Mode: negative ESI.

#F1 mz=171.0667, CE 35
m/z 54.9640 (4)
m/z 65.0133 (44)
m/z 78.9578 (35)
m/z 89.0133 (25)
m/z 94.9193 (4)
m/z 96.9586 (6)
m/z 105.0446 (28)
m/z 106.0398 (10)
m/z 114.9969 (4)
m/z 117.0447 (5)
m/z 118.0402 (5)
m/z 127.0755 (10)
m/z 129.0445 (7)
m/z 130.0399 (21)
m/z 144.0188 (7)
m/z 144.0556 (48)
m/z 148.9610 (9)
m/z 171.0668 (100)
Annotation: Ion formula probably C9H7N4-. The call may need more than this one scan. Eluted at 17.6 min.
Candidates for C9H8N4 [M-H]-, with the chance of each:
  2-(2-phenylhydrazinyl)propanedinitrile, N#CC(C#N)NNc1ccccc1: 0.13
  CC(CC(C#N)C#N)C(C#N)C#N (in silico): 0.04
  2-ethylpropane-1,1,3,3-tetracarbonitrile, CCC(C(C#N)C#N)C(C#N)C#N: 0.04
  not listed: 0.79

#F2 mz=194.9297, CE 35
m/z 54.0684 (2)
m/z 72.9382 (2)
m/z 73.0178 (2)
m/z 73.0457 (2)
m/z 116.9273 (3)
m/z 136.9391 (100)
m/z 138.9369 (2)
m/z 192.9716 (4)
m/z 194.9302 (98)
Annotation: Reads as inorganic or metal-containing ion. Eluted at 17.6 min.

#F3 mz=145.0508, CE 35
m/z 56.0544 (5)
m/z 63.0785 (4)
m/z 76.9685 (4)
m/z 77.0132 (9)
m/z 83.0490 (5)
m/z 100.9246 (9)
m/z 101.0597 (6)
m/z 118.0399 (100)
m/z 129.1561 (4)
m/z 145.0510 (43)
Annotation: Ion formula probably C6H9O4-. The call may need more than this one scan. Some main peaks are unassigned, so the spectrum may be mixed. Eluted at 17.6 min.

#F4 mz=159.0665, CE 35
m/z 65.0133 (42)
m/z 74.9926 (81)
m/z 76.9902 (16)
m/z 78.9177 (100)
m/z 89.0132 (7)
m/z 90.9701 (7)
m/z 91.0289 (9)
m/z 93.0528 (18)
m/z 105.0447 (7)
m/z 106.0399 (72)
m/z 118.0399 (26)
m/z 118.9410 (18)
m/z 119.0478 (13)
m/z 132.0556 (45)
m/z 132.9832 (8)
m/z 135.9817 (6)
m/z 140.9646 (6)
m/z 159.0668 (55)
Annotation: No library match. Formula: undetermined. Mass differences fit HCN to 132.0556. Low-mass fragments fit 132.0556 C7H6N3-, 118.0399 C6H4N3-, 106.0399 C5H4N3-. Eluted at 17.6 min.

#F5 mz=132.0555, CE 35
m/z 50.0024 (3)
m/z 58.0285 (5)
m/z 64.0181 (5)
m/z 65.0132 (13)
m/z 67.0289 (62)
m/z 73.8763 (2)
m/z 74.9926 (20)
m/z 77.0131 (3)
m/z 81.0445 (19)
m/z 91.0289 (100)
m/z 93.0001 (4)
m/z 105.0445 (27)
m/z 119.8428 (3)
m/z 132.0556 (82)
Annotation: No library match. Formula: undetermined. Mass differences fit HCN to 105.0445. Low-mass fragments fit 105.0445 C6H5N2-, 91.0289 C5H3N2-. Eluted at 17.6 min.

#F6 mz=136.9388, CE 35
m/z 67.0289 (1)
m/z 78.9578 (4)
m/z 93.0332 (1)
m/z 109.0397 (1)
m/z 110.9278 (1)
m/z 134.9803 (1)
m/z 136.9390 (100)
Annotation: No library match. Formula: undetermined. Eluted at 17.6 min.

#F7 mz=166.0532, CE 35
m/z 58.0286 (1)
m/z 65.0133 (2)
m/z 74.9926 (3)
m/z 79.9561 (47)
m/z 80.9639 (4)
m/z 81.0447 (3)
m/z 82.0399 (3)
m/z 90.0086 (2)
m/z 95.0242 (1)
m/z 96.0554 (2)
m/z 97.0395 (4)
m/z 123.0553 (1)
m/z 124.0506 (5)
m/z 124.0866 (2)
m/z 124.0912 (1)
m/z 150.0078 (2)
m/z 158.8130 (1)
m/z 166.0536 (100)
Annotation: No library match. Formula: undetermined. Eluted at 17.7 min.

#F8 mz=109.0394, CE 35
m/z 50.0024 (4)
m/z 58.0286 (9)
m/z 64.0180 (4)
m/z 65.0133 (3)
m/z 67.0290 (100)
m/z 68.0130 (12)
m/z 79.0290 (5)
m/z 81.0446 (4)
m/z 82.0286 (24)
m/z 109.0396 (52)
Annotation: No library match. Formula: undetermined. Mass differences fit HCN to 82.0286, C2H2O to 67.0290. Low-mass fragments fit 82.0286 C4H4NO-, 68.0130 C3H2NO-, 67.0290 C3H3N2-. Eluted at 17.7 min.

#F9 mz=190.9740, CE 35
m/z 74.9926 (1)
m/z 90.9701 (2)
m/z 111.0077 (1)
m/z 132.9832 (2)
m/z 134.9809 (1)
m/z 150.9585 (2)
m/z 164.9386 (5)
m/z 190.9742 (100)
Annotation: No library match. Formula: undetermined. Mass differences fit HPO3 to 111.0077. Low-mass fragments fit 111.0077 C5H3O3-. Eluted at 17.7 min.

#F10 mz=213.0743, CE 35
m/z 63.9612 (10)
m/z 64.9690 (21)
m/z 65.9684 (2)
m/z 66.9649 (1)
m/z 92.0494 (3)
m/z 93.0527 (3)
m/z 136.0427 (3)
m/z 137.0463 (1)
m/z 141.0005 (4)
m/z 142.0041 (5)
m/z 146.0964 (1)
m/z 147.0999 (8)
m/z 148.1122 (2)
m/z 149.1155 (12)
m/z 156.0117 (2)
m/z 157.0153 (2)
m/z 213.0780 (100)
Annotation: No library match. Formula: undetermined. Low-mass fragments fit 92.0494 C6H6N-. The spectrum may be mixed. Eluted at 17.8 min.

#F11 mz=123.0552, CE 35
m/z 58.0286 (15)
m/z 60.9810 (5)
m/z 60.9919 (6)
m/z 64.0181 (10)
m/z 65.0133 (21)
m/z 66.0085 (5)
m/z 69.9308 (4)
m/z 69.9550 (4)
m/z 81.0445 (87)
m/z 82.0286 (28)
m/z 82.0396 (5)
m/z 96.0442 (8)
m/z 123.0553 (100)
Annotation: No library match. Formula: undetermined. Mass differences fit C2H2O to 81.0445. Low-mass fragments fit 82.0286 C4H4NO-, 81.0445 C4H5N2-, 64.0181 C4H2N-. Eluted at 17.8 min.

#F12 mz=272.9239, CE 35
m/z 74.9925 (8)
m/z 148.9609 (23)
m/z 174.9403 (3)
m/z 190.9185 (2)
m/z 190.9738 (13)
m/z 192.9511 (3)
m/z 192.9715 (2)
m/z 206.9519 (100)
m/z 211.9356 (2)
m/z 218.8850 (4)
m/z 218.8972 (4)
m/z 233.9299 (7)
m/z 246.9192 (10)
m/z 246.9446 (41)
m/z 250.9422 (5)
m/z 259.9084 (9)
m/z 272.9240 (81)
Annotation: Reads as inorganic or metal-containing ion. Eluted at 17.8 min.

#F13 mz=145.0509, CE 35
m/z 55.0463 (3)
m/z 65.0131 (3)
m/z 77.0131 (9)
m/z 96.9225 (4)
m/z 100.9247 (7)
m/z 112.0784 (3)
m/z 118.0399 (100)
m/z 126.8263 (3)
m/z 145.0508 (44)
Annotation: Fragments: 118.0399 C6H4N3-, 77.0131 C4HN2-. Ion formula probably C7H5N4-. Eluted at 17.8 min.

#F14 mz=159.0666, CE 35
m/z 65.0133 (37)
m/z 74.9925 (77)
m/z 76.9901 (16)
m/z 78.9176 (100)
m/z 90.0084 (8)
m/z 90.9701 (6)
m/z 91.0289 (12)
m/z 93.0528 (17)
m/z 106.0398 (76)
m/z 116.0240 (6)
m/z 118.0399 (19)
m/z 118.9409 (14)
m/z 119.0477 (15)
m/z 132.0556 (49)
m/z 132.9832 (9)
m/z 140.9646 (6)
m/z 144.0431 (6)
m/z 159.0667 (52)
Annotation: Ion formula probably C8H7N4-. The call may need more than this one scan. Eluted at 17.8 min.

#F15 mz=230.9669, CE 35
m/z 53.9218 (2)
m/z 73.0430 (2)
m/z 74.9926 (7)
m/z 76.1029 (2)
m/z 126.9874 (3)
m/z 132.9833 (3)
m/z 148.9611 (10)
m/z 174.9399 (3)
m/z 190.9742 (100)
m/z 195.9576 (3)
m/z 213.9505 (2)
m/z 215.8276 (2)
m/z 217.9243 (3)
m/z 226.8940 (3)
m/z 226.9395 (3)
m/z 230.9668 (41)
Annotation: Reads as inorganic or metal-containing ion. Eluted at 17.8 min.

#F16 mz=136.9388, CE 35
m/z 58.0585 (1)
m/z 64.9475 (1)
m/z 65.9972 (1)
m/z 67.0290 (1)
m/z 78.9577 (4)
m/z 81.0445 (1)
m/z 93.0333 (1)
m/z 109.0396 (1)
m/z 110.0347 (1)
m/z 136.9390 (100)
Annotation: Reads as inorganic or metal-containing ion. A better scan would help confirm this. The spectrum may be mixed. Eluted at 17.8 min.

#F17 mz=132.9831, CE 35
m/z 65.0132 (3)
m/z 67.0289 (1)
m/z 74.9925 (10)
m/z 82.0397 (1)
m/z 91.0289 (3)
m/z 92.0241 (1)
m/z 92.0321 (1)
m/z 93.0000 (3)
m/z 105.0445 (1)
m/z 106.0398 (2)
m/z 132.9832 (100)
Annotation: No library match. Formula: undetermined. Eluted at 17.8 min.

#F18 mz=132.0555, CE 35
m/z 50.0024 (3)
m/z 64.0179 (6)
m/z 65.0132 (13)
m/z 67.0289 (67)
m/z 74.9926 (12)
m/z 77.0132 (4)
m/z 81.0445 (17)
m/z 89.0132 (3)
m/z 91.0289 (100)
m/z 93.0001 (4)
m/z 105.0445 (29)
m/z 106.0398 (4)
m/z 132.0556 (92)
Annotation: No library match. Formula: undetermined. Mass differences fit HCN to 105.0445. Low-mass fragments fit 105.0445 C6H5N2-, 91.0289 C5H3N2-, 64.0179 C4H2N-. Eluted at 17.9 min.

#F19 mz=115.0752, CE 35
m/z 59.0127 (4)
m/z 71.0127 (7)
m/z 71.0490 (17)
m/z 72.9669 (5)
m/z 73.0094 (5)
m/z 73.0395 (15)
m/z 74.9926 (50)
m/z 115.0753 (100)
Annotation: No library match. Formula: undetermined. Low-mass fragments fit 73.0395 C2H5N2O-, 71.0127 C3H3O2-, 59.0127 C2H3O2-. Eluted at 17.9 min.

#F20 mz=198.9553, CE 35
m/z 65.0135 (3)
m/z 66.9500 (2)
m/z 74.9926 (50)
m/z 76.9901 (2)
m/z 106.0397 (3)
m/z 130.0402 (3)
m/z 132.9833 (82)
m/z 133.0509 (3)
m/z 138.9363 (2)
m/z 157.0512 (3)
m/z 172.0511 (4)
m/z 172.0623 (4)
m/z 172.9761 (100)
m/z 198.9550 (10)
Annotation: Reads as inorganic or metal-containing ion. Eluted at 17.9 min.

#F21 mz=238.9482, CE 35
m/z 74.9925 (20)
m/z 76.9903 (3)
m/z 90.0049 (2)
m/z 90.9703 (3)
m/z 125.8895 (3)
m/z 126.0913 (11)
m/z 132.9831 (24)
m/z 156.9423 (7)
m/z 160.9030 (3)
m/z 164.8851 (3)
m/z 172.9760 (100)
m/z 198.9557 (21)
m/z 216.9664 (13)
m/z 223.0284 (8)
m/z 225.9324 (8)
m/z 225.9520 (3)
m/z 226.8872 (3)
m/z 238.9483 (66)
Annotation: Reads as inorganic or metal-containing ion. Eluted at 17.9 min.

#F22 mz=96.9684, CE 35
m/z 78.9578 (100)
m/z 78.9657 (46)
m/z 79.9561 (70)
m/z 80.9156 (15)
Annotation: Reads as inorganic or metal-containing ion. The spectrum may be mixed. Eluted at 17.9 min.

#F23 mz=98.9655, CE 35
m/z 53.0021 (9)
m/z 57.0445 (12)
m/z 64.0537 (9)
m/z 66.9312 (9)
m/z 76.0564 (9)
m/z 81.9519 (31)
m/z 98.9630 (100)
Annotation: Reads as inorganic or metal-containing ion. A better scan would help confirm this. Eluted at 17.9 min.

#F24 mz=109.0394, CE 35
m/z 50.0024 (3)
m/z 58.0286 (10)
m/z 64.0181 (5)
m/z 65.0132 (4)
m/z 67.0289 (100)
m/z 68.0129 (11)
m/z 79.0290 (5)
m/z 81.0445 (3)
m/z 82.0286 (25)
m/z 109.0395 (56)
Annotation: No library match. Formula: undetermined. Mass differences fit HCN to 82.0286, C2H2O to 67.0289. Low-mass fragments fit 82.0286 C4H4NO-, 68.0129 C3H2NO-, 67.0289 C3H3N2-. Eluted at 17.9 min.

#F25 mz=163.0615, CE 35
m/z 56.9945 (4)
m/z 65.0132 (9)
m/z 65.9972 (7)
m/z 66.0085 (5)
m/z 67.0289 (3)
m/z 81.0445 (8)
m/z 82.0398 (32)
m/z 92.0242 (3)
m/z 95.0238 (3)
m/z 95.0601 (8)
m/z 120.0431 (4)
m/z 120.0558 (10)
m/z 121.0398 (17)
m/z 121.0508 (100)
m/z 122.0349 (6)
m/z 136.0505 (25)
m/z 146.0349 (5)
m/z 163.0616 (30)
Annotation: Ion formula probably C7H7N4O-. The call may need more than this one scan. Eluted at 17.9 min.

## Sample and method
MS platform: Q Exactive
Sample metadata: method: HILIC negative mode DDA; material: marine particulate matter on filter; treatment: 13C7,15N-labelled homarine; time: 48 hours; setting: Puget Sound seawater, 8 m depth, summer; latitude and longitude as deposited: 48.15 N, 123.01 W; dose: 90 nM
Project: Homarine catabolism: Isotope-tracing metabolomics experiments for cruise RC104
